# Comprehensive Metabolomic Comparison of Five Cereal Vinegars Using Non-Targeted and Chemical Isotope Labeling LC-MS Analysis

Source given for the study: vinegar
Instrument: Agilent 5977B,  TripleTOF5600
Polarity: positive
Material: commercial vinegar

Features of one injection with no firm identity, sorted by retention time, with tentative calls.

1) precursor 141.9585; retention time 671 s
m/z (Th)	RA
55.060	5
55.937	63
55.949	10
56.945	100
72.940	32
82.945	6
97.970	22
Reads as inorganic or metal-containing ion. Confidence 0.80.

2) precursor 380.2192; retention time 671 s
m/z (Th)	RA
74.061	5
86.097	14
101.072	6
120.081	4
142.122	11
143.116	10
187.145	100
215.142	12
[M+H]+ of C19H29N3O5; a weak lead is Thr-Ile-Phe, CCC(C)C(NC(=O)C(N)C(C)O)C(=O)NC(Cc1ccccc1)C(=O)O or something close to it. Likely class: Polypeptides. Confidence 0.53.
Assigned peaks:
  74.061: C3H8NO+
  86.097: C5H12N+
  101.072: C4H9N2O+
  120.081: C8H10N+
  187.145: C9H19N2O2+
Structure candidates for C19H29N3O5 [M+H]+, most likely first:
  43% Thr-Ile-Phe, CCC(C)C(NC(=O)C(N)C(C)O)C(=O)NC(Cc1ccccc1)C(=O)O
  7% Thr-Leu-Phe, CC(C)CC(NC(=O)C(N)C(C)O)C(=O)NC(Cc1ccccc1)C(=O)O
  50% none of these

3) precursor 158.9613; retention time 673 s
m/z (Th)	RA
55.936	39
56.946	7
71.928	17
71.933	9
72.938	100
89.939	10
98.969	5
Reads as inorganic or metal-containing ion. Confidence 0.80.

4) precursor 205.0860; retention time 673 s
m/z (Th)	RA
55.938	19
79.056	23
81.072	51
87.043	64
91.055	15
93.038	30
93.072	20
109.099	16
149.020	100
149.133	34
Ion formula probably C12H13O3+. This scan alone may not settle the call. Some main peaks are unassigned, so the spectrum may be mixed.

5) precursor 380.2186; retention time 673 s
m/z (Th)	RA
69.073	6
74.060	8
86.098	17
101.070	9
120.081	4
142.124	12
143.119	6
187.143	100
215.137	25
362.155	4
Low-mass fragments fit 143.119 C7H15N2O+, 74.060 C3H8NO+.

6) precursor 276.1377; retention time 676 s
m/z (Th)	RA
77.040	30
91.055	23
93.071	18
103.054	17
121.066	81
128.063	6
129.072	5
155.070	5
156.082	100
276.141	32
Low-mass fragments fit 156.082 C11H10N+, 103.054 C8H7+, 93.071 C7H9+, 91.055 C7H7+.

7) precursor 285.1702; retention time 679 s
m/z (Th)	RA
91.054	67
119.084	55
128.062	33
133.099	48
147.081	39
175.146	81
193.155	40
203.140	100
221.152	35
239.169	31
Low-mass fragments fit 91.054 C7H7+.

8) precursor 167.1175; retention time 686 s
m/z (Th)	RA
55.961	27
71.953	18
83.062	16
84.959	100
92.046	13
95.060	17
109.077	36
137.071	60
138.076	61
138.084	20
Ion formula probably C9H15N2O+. This spectrum alone may not be enough to confirm it. Some main peaks are unassigned, so the spectrum may be mixed.

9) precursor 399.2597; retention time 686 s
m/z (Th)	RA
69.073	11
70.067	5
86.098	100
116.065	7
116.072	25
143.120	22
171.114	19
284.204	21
Ion formula probably C19H35N4O5+. This scan alone may not settle the call. Some main peaks are unassigned, so the spectrum may be mixed.

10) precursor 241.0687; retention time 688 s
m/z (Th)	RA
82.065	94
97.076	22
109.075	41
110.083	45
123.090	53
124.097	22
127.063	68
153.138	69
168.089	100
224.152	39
Low-mass fragments fit 82.065 C5H8N+.

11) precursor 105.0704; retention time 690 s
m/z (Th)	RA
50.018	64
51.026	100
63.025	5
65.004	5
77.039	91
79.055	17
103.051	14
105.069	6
Ion formula probably C8H9+. This spectrum alone may not be enough to confirm it. Some main peaks are unassigned, so the spectrum may be mixed.

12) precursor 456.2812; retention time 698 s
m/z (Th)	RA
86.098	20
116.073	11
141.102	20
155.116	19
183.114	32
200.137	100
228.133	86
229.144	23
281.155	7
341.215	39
C21H38N5O6+; most likely C21H37N5O6 as [M+H]+. No structure assigned. Confidence 0.96.
Assigned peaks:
  141.102: C7H13N2O+
  183.114: C9H15N2O2+
  228.133: C10H18N3O3+

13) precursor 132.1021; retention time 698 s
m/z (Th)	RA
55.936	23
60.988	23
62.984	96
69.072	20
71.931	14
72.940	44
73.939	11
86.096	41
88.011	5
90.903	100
The ion is C6H14NO2+. Some main peaks are unassigned, so the spectrum may be mixed.

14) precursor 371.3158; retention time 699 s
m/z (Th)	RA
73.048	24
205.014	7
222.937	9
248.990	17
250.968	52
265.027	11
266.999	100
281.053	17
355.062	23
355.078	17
Reads as siloxane background ion. Confidence 0.95.

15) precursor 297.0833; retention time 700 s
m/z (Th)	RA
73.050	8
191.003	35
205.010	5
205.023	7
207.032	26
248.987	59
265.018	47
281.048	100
Reads as siloxane background ion. Confidence 0.95.

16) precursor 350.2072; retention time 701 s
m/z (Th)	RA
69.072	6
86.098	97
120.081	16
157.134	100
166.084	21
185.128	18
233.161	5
[M+H]+ of C18H27N3O4; a weak lead is Ile-Ala-Phe, CCC(C)C(N)C(=O)NC(C)C(=O)NC(Cc1ccccc1)C(=O)O or something close to it. Likely class: Polypeptides. Confidence 0.53.
Assigned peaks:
  86.098: C5H12N+
  120.081: C8H10N+
  157.134: C8H17N2O+
  166.084: C4H12N3O4+
  185.128: C9H17N2O2+
Structure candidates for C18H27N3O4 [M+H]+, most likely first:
  48% Ile-Ala-Phe, CCC(C)C(N)C(=O)NC(C)C(=O)NC(Cc1ccccc1)C(=O)O
  6% Leu-Ala-Phe, CC(C)CC(N)C(=O)NC(C)C(=O)NC(Cc1ccccc1)C(=O)O
  46% none of these

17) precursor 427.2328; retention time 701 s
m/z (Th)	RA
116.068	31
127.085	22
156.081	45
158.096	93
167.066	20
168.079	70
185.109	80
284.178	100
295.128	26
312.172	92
Ion formula probably C23H31N4O4+. Confidence 0.51.
Assigned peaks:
  156.081: C11H10N+
  158.096: C11H12N+
  168.079: C9H12O3+•
  185.109: C12H13N2+
  284.178: C19H24O2+•

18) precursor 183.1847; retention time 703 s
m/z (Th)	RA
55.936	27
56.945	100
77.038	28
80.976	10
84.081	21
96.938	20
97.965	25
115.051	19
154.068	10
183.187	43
Low-mass fragments fit 84.081 C5H10N+.

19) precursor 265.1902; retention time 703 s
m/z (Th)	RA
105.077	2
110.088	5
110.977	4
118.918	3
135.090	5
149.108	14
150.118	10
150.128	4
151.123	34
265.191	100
Low-mass fragments fit 151.123 C9H15N2+, 150.128 C10H16N+, 149.108 C9H13N2+. Candidate ion formulas, none certain: C15H25N2O2+ (42% of fragment height).

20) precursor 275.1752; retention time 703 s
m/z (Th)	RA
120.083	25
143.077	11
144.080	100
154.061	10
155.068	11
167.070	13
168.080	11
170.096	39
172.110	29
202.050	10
Candidate ion formulas, none certain: C16H23N2O2+ (31% of fragment height).

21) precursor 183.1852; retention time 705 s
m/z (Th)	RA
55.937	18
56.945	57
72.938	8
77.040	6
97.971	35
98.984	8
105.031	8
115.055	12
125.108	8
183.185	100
Low-mass fragments fit 125.108 C7H13N2+.

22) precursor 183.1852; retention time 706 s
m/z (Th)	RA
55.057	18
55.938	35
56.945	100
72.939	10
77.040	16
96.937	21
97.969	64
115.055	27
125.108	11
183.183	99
Low-mass fragments fit 125.108 C7H13N2+.

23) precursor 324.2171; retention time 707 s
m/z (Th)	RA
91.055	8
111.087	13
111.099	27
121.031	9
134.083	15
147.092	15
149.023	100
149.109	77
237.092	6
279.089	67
Ion formula probably C18H30NO4+.

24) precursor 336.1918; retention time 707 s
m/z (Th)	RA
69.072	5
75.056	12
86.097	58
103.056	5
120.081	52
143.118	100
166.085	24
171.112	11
[M+H]+ of C17H25N3O4; a weak lead is Gly-Leu-Phe, CC(C)CC(NC(=O)CN)C(=O)NC(Cc1ccccc1)C(=O)O or something close to it. Confidence 0.52.
Assigned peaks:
  75.056: C2H7N2O+
  86.097: C5H12N+
  120.081: C8H10N+
  143.118: C7H15N2O+
  171.112: C8H15N2O2+
Structure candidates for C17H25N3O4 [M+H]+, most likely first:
  22% Gly-Ile-Phe, CCC(C)C(NC(=O)CN)C(=O)NC(Cc1ccccc1)C(=O)O
  19% Gly-Leu-Phe, CC(C)CC(NC(=O)CN)C(=O)NC(Cc1ccccc1)C(=O)O
  59% none of these

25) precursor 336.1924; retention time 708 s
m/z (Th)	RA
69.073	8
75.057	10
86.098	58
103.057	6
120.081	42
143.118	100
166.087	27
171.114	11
[M+H]+ of C17H25N3O4; a weak lead is Gly-Leu-Phe, CC(C)CC(NC(=O)CN)C(=O)NC(Cc1ccccc1)C(=O)O or something close to it. Confidence 0.52.
Assigned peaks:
  120.081: C8H10N+
  143.118: C7H15N2O+
  166.087: C9H12NO2+
  171.114: C8H15N2O2+
Structure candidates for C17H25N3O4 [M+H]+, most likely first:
  22% Gly-Ile-Phe, CCC(C)C(NC(=O)CN)C(=O)NC(Cc1ccccc1)C(=O)O
  19% Gly-Leu-Phe, CC(C)CC(NC(=O)CN)C(=O)NC(Cc1ccccc1)C(=O)O
  59% none of these

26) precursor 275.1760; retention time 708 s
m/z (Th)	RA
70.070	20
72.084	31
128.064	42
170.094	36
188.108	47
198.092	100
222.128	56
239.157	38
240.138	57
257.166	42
Ion formula probably C16H23N2O2+. This scan alone may not settle the call. Confidence 0.83.
Assigned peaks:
  188.108: C12H14NO+ loss of C4H9NO
  198.092: C13H12NO+ loss of C3H11NO
  222.128: C16H16N+ loss of 2 H2O + NH3
  240.138: C16H18NO+ loss of H2O + NH3
  257.166: C16H21N2O+ loss of H2O

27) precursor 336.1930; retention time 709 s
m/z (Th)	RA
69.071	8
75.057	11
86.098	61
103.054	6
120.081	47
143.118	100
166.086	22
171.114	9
[M+H]+ of C17H25N3O4; a weak lead is Gly-Leu-Phe, CC(C)CC(NC(=O)CN)C(=O)NC(Cc1ccccc1)C(=O)O or something close to it. Confidence 0.52.
Assigned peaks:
  75.057: C2H7N2O+
  103.054: C8H7+
  120.081: C8H10N+
  143.118: C7H15N2O+
  166.086: C9H12NO2+
  171.114: C8H15N2O2+
Structure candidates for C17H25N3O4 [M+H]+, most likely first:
  22% Gly-Ile-Phe, CCC(C)C(NC(=O)CN)C(=O)NC(Cc1ccccc1)C(=O)O
  19% Gly-Leu-Phe, CC(C)CC(NC(=O)CN)C(=O)NC(Cc1ccccc1)C(=O)O
  59% none of these

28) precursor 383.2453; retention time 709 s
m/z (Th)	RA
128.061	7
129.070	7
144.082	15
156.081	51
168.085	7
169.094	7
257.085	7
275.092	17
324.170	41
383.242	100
Low-mass fragments fit 156.081 C11H10N+, 144.082 C10H10N+, 129.070 C10H9+.

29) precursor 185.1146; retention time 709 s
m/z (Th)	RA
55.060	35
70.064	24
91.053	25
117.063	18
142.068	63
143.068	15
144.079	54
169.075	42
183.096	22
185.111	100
Unknown.

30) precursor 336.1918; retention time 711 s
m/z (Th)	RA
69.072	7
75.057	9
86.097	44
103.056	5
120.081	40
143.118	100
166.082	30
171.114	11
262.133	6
[M+H]+ of C17H25N3O4; a weak lead is Gly-Leu-Phe, CC(C)CC(NC(=O)CN)C(=O)NC(Cc1ccccc1)C(=O)O or something close to it. Confidence 0.52.
Assigned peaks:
  86.097: C5H12N+
  120.081: C8H10N+
  143.118: C7H15N2O+
  166.082: C4H12N3O4+
  171.114: C8H15N2O2+
Structure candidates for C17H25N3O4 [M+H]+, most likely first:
  22% Gly-Ile-Phe, CCC(C)C(NC(=O)CN)C(=O)NC(Cc1ccccc1)C(=O)O
  19% Gly-Leu-Phe, CC(C)CC(NC(=O)CN)C(=O)NC(Cc1ccccc1)C(=O)O
  59% none of these

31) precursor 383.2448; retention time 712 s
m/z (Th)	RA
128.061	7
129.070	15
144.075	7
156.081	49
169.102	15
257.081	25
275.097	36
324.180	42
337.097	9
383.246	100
Low-mass fragments fit 169.102 C13H13+, 156.081 C11H10N+, 129.070 C10H9+.

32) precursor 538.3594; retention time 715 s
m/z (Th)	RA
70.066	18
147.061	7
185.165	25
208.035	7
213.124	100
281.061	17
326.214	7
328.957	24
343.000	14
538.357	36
Ion formula probably C27H48N5O6+. Confidence 0.64.
Assigned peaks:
  70.066: C4H8N+
  185.165: C10H21N2O+
  208.035: C8H6N3O4+
  213.124: C10H17N2O3+
  538.357: C27H48N5O6+ (precursor)
Structure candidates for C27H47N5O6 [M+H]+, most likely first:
  18% CCC(C)C(N)C(=O)NC(C(=O)NC(C(=O)N1CCCC1C(=O)N1CCCC1C(=O)O)C(C)CC)C(C)C (in silico)
  82% none of these

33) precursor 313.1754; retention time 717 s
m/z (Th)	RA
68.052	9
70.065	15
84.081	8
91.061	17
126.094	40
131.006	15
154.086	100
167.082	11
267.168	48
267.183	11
Low-mass fragments fit 84.081 C5H10N+, 70.065 C4H8N+.

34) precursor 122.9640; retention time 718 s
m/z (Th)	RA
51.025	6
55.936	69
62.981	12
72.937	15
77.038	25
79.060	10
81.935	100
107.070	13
Reads as inorganic or metal-containing ion. Confidence 0.80.
